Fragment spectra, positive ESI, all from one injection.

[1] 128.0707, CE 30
dominant [50-100%]	82.0652 [C5H8N+ (CH2O2 lost)] 128.0707 [C6H10NO2+ precursor]
intermediate [15-50%]	100.0754 [C5H10NO+ (CO lost)]
Result: Ion C6H10NO2+, likely [M+H]+ of C6H9NO2; structure open. This scan alone may not settle the call. Retention 13.8 min.

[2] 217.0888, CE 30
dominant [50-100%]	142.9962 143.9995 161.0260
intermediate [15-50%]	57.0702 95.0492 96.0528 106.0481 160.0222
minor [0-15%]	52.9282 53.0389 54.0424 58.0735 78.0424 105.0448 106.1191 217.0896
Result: Probably not a sample metabolite as such: magnesium adduct ion, MgC4H16N3O4Na+. Retention 13.7 min.

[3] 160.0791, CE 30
dominant [50-100%]	95.0493 [C6H7O+ (CH7NS lost)] 96.0809 [C6H10N+ (CH4OS lost)] 142.9961 160.0790 [C7H14NOS+ precursor]
intermediate [15-50%]	53.0389 [C4H5+] 67.0545 [C5H7+ (C2H7NOS lost)] 69.0701 [C5H9+ (C2H5NOS lost)] 105.0449
minor [0-15%]	61.0109 [C2H5S+ (C5H9NO lost)] 65.0058 [CH5OS+ (C6H9N lost)] 70.0651 74.9902 77.0387 [C6H5+ (CH9NOS lost)] 79.0542 [C6H7+ (CH7NOS lost)] 115.0579 [C6H11S+ (CH3NO lost)]
Result: [M+H]+ of C7H13NOS; best candidate, uncertain: 6-methylsulfinylhexanenitrile, C[S+]([O-])CCCCCC#N. Retention 13.7 min.
Ranked candidates for C7H13NOS [M+H]+: 6-methylsulfinylhexanenitrile, C[S+]([O-])CCCCCC#N, p=52%; 6-(methylthio)hexanenitrile oxide, CSCCCCCC#[N+][O-], p=7%; none of these, p=41%

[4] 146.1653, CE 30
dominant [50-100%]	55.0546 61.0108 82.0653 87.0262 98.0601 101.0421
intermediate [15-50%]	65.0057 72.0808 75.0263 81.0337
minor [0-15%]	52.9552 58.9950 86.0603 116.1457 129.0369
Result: Likely spermidine, NCCCCNCCCN or a close isomer (C7H19N3, [M+H]+). Some main peaks are unassigned, so the spectrum may be mixed. The spectrum may be mixed. Retention 13.7 min.

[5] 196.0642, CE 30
dominant [50-100%]	196.0646 [C6H14NO4S+ precursor]
intermediate [15-50%]	81.0701 [C6H9+] 84.0446 [C4H6NO+] 95.0857
Result: Likely MES, O=S(=O)(O)CCN1CCOCC1 (C6H13NO4S, [M+H]+). This scan alone may not settle the call. The spectrum may be mixed. Retention 13.7 min.
Ranked candidates for C6H13NO4S [M+H]+: MES, O=S(=O)(O)CCN1CCOCC1, p=88%; none of these, p=12%

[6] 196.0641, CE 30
dominant [50-100%]	196.0648 [C6H14NO4S+ precursor]
intermediate [15-50%]	81.0700 [C6H9+] 84.0446 [C4H6NO+] 95.0857
Result: Likely MES, O=S(=O)(O)CCN1CCOCC1 (C6H13NO4S, [M+H]+). This scan alone may not settle the call. The spectrum may be mixed. Retention 13.7 min.
Ranked candidates for C6H13NO4S [M+H]+: MES, O=S(=O)(O)CCN1CCOCC1, p=88%; none of these, p=12%

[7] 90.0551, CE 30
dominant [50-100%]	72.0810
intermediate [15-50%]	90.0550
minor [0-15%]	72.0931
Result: Composition C3H8NO2+; not identified further. This scan alone may not settle the call. Some main peaks are unassigned, so the spectrum may be mixed. Retention 13.8 min.

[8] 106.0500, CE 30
dominant [50-100%]	60.0447 [C2H6NO+ (CH2O2 lost)]
intermediate [15-50%]	64.9274
minor [0-15%]	82.0901 88.0395 [C3H6NO2+ (H2O lost)]
Result: [M+H]+ of C3H7NO3; best candidate, uncertain: SERINE, NC(CO)C(=O)O. Retention 13.7 min.
Ranked candidates for C3H7NO3 [M+H]+: SERINE, NC(CO)C(=O)O, p=62%; none of these, p=38%

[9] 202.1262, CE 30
dominant [50-100%]	202.1263 [C10H20NOS+ precursor]
intermediate [15-50%]	138.1279 [C9H16N+ (CH4OS lost)]
minor [0-15%]	56.0499 58.0656 [C3H8N+] 65.0057 [CH5OS+] 72.0810 79.0541 [C6H7+] 81.0699 [C6H9+] 82.0652 [C5H8N+] 93.0699 [C7H9+] 95.0857 [C7H11+] 96.0810 [C6H10N+] 97.1011 114.9563 121.1014 [C9H13+ (CH7NOS lost)] 132.9671 178.9599 197.8855
Result: Likely 9-methanesulfinylnonanenitrile, C[S+]([O-])CCCCCCCCC#N (C10H19NOS, [M+H]+). Retention 13.8 min.
Ranked candidates for C10H19NOS [M+H]+: 9-methanesulfinylnonanenitrile, C[S+]([O-])CCCCCCCCC#N, p=78%; none of these, p=22%

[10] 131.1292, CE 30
dominant [50-100%]	72.0809 [C4H10N+ (CH5N3 lost)]
intermediate [15-50%]	60.0559 85.0478 114.1027 [C5H12N3+ (NH3 lost)] 123.8529 125.8549
minor [0-15%]	54.9731 72.0761
Result: Likely Agmatine, N=C(N)NCCCCN (C5H14N4, [M+H]+). Retention 13.7 min.
Ranked candidates for C5H14N4 [M+H]+: Agmatine, N=C(N)NCCCCN, p=85%; none of these, p=15%

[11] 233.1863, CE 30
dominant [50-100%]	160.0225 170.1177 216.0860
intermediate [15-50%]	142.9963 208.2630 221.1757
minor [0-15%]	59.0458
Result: Ion formula probably C11H25N2O3+. Some main peaks are unassigned, so the spectrum may be mixed. The spectrum may be mixed. Retention 13.7 min.

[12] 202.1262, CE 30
dominant [50-100%]	202.1263 [C10H20NOS+ precursor]
intermediate [15-50%]	138.1279 [C9H16N+ (CH4OS lost)]
minor [0-15%]	58.0652 [C3H8N+] 65.0057 [CH5OS+] 79.0545 [C6H7+] 81.0699 [C6H9+] 82.0653 [C5H8N+] 93.0700 [C7H9+] 95.0856 [C7H11+] 96.0808 [C6H10N+] 114.9566 121.1010 [C9H13+ (CH7NOS lost)] 132.9667 139.0756 178.9598
Result: Likely 9-methanesulfinylnonanenitrile, C[S+]([O-])CCCCCCCCC#N (C10H19NOS, [M+H]+). Likely class: Sulfoxides. Retention 13.7 min.
Ranked candidates for C10H19NOS [M+H]+: 9-methanesulfinylnonanenitrile, C[S+]([O-])CCCCCCCCC#N, p=78%; none of these, p=22%

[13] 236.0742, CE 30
dominant [50-100%]	219.0480 [C12H11O2S+ (NH3 lost)]
intermediate [15-50%]	141.0005 [C6H5O2S+ (C6H9N lost)]
minor [0-15%]	73.1015 149.0439 219.0957
Result: Ion formula probably C12H14NO2S+. Retention 13.8 min.

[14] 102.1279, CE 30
dominant [50-100%]	102.1278 [C6H16N+ precursor]
intermediate [15-50%]	74.0965 [C4H12N+ (C2H4 lost)]
minor [0-15%]	56.0498 58.0654 [C3H8N+ (C3H8 lost)] 60.0447 72.0809 [C4H10N+ (C2H6 lost)] 74.0238 74.0601 84.0444 85.0285 87.0683
Result: [M+H]+ of C6H15N; best candidate, uncertain: Triethylamine, CCN(CC)CC. Likely class: Organonitrogen compounds. Retention 13.7 min.
Ranked candidates for C6H15N [M+H]+: Triethylamine, CCN(CC)CC, p=69%; hexylamine, CCCCCCN, p=5%; none of these, p=26%

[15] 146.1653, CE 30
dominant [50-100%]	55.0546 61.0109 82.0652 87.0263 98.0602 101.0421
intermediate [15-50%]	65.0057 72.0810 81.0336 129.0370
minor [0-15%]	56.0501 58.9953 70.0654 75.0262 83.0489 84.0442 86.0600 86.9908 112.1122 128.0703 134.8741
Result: Ion formula probably C7H20N3+. Some main peaks are unassigned, so the spectrum may be mixed. The spectrum may be mixed. Retention 13.7 min.

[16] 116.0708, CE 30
dominant [50-100%]	70.0653 [C4H8N+ (CH2O2 lost)]
intermediate [15-50%]	116.0709 [C5H10NO2+ precursor]
minor [0-15%]	108.0237
Result: Ion C5H10NO2+, likely [M+H]+ of C5H9NO2; structure open. Likely class: Carboxylic acids and derivatives. This scan alone may not settle the call. Retention 13.7 min.
Ranked candidates for C5H9NO2 [M+H]+: Proline, O=C(O)C1CCCN1, p=32%; none of these, p=68%

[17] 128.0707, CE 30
dominant [50-100%]	82.0652 [C5H8N+ (CH2O2 lost)] 128.0704 [C6H10NO2+ precursor]
minor [0-15%]	110.0602 [C6H8NO+ (H2O lost)]
Result: Composition C6H10NO2+; not identified further. This scan alone may not settle the call. Retention 13.7 min.

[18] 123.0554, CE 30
dominant [50-100%]	123.0555 [C6H7N2O+ precursor]
minor [0-15%]	51.9226 80.0493 [C5H6N+ (HNCO lost)] 105.0417
Result: Ion C6H7N2O+, likely [M+H]+ of C6H6N2O; structure open. Retention 13.7 min.
Ranked candidates for C6H6N2O [M+H]+: Nicotinamide, NC(=O)c1cccnc1, p=39%; Isonicotinamide, NC(=O)c1ccncc1, p=8%; none of these, p=53%

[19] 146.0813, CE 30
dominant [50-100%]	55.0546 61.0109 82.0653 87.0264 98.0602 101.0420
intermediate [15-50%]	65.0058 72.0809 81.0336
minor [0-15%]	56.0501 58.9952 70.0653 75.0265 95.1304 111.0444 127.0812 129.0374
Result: Tentatively N-Isobutyrylglycine, CC(C)C(=O)NCC(=O)O or a related isomer (C6H11NO3, [M+H]+). The spectrum may be mixed. Retention 13.7 min.

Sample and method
Species: Arabidopsis thaliana
MS platform: Thermo Q Exactive HF hybrid Orbitrap
Method: HILIC amide, positive mode
Material: plant tissue
Project: Arabidopsis Nit1 knockout metabolomics
